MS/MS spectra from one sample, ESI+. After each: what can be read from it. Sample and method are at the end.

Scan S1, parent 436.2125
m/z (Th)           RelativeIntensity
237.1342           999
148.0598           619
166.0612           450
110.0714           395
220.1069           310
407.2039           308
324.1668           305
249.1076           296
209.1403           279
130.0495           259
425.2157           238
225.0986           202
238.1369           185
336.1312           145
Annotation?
Formula: undetermined. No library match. Observed at 24 s.

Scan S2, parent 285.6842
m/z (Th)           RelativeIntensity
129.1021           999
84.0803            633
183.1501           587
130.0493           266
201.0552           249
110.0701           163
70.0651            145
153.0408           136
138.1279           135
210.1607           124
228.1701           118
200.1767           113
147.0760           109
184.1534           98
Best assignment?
Low-mass fragments fit 84.0803 C5H10N+, 70.0651 C4H8N+. Commonly read as 84.0803 (lysine or pipecolate immonium), though other structures fit. Formula: undetermined. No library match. Observed at 27 s.

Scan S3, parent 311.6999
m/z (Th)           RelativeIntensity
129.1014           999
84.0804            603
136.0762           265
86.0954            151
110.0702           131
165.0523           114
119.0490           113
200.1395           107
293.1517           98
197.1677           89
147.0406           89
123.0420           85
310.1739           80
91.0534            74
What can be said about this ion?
Low-mass fragments fit 86.0954 C5H12N+, 84.0804 C5H10N+. Commonly read as 86.0954 (leucine or isoleucine immonium), 84.0804 (lysine or pipecolate immonium), though other structures fit. Formula: undetermined. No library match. Observed at 30 s.

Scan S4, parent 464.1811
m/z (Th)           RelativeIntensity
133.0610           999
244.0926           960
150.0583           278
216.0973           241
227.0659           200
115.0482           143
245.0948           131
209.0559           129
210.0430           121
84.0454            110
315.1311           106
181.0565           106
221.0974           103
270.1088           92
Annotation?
Low-mass fragments fit 115.0482 C4H7N2O2+, 84.0454 C4H6NO+. Formula: undetermined. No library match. Observed at 30 s.

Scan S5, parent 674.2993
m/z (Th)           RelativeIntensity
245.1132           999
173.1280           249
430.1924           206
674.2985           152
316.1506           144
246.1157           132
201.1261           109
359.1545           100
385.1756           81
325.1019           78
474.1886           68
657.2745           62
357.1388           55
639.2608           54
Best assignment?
Ranked ion formulas (unconfirmed): C26H48N3O17+ 0.24. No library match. Observed at 38 s.

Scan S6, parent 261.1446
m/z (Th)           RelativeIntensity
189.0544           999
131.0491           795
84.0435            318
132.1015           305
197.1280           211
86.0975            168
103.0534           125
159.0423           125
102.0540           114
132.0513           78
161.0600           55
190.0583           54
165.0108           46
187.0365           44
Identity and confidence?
Likely formula C11H20N2O5 ([M+H]+, ion C11H21N2O5+). Class: Carboxylic acids and derivatives. Confidence 0.97. Observed at 39 s.
Assigned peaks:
- 84.0435 C4H6NO+ (C7H15NO4 lost)
- 86.0975 C5H12N+ (C6H9NO5 lost)
- 102.0540 C4H8NO2+ (C7H13NO3 lost)
- 103.0534 C8H7+ (C3H14N2O5 lost)
- 131.0491 C9H7O+ (C2H14N2O4 lost)
- 132.1015 C6H14NO2+ (C5H7NO3 lost)
- 161.0600 C10H9O2+ (CH12N2O3 lost)
- 197.1280 C10H17N2O2+ (CH2O2 + H2O lost)
Chance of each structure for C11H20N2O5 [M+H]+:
- gamma-Glutamylleucine, CC(C)CC(NC(=O)CCC(N)C(=O)O)C(=O)O (8%)
- gamma-Glu-Ile, CCC(C)C(NC(=O)CCC(N)C(=O)O)C(=O)O (7%)
- 2-[[(4S)-4-amino-4-carboxybutanoyl]amino]hexanoic acid, CCCCC(NC(=O)CCC(N)C(=O)O)C(=O)O (4%)
- none of these (81%)

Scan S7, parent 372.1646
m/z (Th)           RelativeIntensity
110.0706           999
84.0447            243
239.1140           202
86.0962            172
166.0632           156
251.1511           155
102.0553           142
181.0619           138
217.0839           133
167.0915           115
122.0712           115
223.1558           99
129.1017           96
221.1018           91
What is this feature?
Low-mass fragments fit 102.0553 C4H8NO2+, 86.0962 C5H12N+, 84.0447 C4H6NO+. Commonly read as 86.0962 (leucine or isoleucine immonium), 84.0447 (glutamate or glutamine fragment), though other structures fit. Formula: undetermined. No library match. Observed at 56 s.

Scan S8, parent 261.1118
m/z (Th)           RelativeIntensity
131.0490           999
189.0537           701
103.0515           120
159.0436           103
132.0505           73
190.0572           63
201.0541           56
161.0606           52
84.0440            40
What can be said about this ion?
[M+H]+ of C15H16O4; a weak lead is Isomeranzin, COc1ccc2ccc(=O)oc2c1CC(=O)C(C)C or something close to it. Confidence 0.56. Observed at 59 s.
Assigned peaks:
- 131.0490 C9H7O+ (C6H10O3 lost)
- 159.0436 C10H7O2+ (C5H10O2 lost)
- 161.0606 C10H9O2+ (C5H8O2 lost)
- 189.0537 C11H9O3+ (C4H8O lost)
- 201.0541 C12H9O3+ (C3H8O lost)
Chance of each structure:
- Meranzin, COc1ccc2ccc(=O)oc2c1CC(O)C(C)(C)O as [M+H-H2O]+ (13%)
- Isomeranzin, COc1ccc2ccc(=O)oc2c1CC(=O)C(C)C as [M+H]+ (9%)
- Meranzin, COc1ccc2ccc(=O)oc2c1CC1OC1(C)C as [M+H]+ (8%)
- none of these (70%)

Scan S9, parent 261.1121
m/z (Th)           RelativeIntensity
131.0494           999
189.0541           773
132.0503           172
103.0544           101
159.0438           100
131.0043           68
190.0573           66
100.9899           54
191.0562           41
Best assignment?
[M+H]+ of C15H16O4; a weak lead is Isomeranzin, COc1ccc2ccc(=O)oc2c1CC(=O)C(C)C or something close to it. Class: Coumarins and derivatives. Confidence 0.56. Observed at 61 s.
Assigned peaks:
- 103.0544 C8H7+ (C7H10O4 lost)
- 131.0494 C9H7O+ (C6H10O3 lost)
- 159.0438 C10H7O2+ (C5H10O2 lost)
- 189.0541 C11H9O3+ (C4H8O lost)
Chance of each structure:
- Meranzin, COc1ccc2ccc(=O)oc2c1CC(O)C(C)(C)O as [M+H-H2O]+ (13%)
- Isomeranzin, COc1ccc2ccc(=O)oc2c1CC(=O)C(C)C as [M+H]+ (9%)
- Meranzin, COc1ccc2ccc(=O)oc2c1CC1OC1(C)C as [M+H]+ (8%)
- none of these (70%)

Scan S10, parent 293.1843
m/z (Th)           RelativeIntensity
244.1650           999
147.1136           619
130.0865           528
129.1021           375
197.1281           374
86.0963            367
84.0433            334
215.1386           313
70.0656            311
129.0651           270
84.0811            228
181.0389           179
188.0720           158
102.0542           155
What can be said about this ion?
Precursor loses C6H6 to 215.1386. Low-mass fragments fit 102.0542 C4H8NO2+, 86.0963 C5H12N+, 84.0811 C5H10N+, 70.0656 C4H8N+. Commonly read as 86.0963 (leucine or isoleucine immonium), 84.0811 (lysine or pipecolate immonium), 70.0656 (proline immonium), though other structures fit. Formula: undetermined. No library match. Observed at 84 s.

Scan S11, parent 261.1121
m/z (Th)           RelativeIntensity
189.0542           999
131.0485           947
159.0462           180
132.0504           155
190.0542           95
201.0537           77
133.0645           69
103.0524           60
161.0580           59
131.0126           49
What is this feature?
[M+H]+ of C15H16O4; a weak lead is Isomeranzin, COc1ccc2ccc(=O)oc2c1CC(=O)C(C)C or something close to it. Class: Coumarins and derivatives. Confidence 0.56. Observed at 93 s.
Assigned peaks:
- 103.0524 C8H7+ (C7H10O4 lost)
- 131.0485 C9H7O+ (C6H10O3 lost)
- 133.0645 C9H9O+ (C6H8O3 lost)
- 161.0580 C10H9O2+ (C5H8O2 lost)
- 189.0542 C11H9O3+ (C4H8O lost)
- 201.0537 C12H9O3+ (C3H8O lost)
Chance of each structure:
- Meranzin, COc1ccc2ccc(=O)oc2c1CC(O)C(C)(C)O as [M+H-H2O]+ (13%)
- Isomeranzin, COc1ccc2ccc(=O)oc2c1CC(=O)C(C)C as [M+H]+ (9%)
- Meranzin, COc1ccc2ccc(=O)oc2c1CC1OC1(C)C as [M+H]+ (8%)
- none of these (70%)

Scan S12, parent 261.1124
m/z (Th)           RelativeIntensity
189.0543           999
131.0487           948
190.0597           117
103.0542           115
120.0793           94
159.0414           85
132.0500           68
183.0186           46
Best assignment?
[M+H]+ of C15H16O4; a weak lead is Isomeranzin, COc1ccc2ccc(=O)oc2c1CC(=O)C(C)C or something close to it. Class: Coumarins and derivatives. Confidence 0.56. Observed at 155 s.
Assigned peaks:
- 103.0542 C8H7+ (C7H10O4 lost)
- 131.0487 C9H7O+ (C6H10O3 lost)
- 159.0414 C10H7O2+ (C5H10O2 lost)
- 189.0543 C11H9O3+ (C4H8O lost)
Chance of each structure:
- Meranzin, COc1ccc2ccc(=O)oc2c1CC(O)C(C)(C)O as [M+H-H2O]+ (13%)
- Isomeranzin, COc1ccc2ccc(=O)oc2c1CC(=O)C(C)C as [M+H]+ (9%)
- Meranzin, COc1ccc2ccc(=O)oc2c1CC1OC1(C)C as [M+H]+ (8%)
- none of these (70%)

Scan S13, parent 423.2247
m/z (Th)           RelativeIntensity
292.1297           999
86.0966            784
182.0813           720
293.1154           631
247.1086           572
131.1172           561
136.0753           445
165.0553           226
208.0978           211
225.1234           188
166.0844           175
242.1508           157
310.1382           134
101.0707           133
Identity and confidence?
[M+H]+ of C20H30N4O6; a weak lead is Leu-Gln-Tyr, CC(C)CC(N)C(=O)NC(CCC(N)=O)C(=O)NC(Cc1ccc(O)cc1)C(=O)O or something close to it. Class: Polypeptides. This scan alone may not settle the call. Confidence 0.52. Observed at 164 s.
Assigned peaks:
- 86.0966 C5H12N+
- 101.0707 C4H9N2O+
- 131.1172 C6H15N2O+
- 136.0753 C8H10NO+
- 165.0553 C9H9O3+
- 166.0844 C9H12NO2+
- 182.0813 C9H12NO3+
- 208.0978 C11H14NO3+
- 225.1234 C11H17N2O3+ (C9H14N2O3 lost)
- 310.1382 C14H20N3O5+ (C6H11NO lost)
Chance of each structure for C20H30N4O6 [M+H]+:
- Leu-Gln-Tyr, CC(C)CC(N)C(=O)NC(CCC(N)=O)C(=O)NC(Cc1ccc(O)cc1)C(=O)O (37%)
- Ile-Gln-Tyr, CCC(C)C(N)C(=O)NC(CCC(N)=O)C(=O)NC(Cc1ccc(O)cc1)C(=O)O (14%)
- none of these (49%)

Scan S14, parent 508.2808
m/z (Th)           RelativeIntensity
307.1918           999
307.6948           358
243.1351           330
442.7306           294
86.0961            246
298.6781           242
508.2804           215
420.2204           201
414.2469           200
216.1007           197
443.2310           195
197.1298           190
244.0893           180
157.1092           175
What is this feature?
Low-mass fragments fit 86.0961 C5H12N+. Commonly read as 86.0961 (leucine or isoleucine immonium), though other structures fit. Formula: undetermined. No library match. Observed at 168 s.

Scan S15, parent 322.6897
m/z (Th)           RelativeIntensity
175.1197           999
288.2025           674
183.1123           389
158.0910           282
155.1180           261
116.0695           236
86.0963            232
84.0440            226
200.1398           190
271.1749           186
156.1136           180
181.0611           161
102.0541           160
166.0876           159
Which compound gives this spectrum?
Low-mass fragments fit 116.0695 C5H10NO2+, 102.0541 C4H8NO2+, 86.0963 C5H12N+. Commonly read as 86.0963 (leucine or isoleucine immonium), though other structures fit. Formula: undetermined. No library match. Observed at 168 s.

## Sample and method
Source given for the study: food metagenome
MS platform: maXis
Extract: ethanol
Material: food and beverage
Method: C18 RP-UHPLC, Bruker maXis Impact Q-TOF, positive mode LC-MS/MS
Project: Global Foodomics dataset 3500
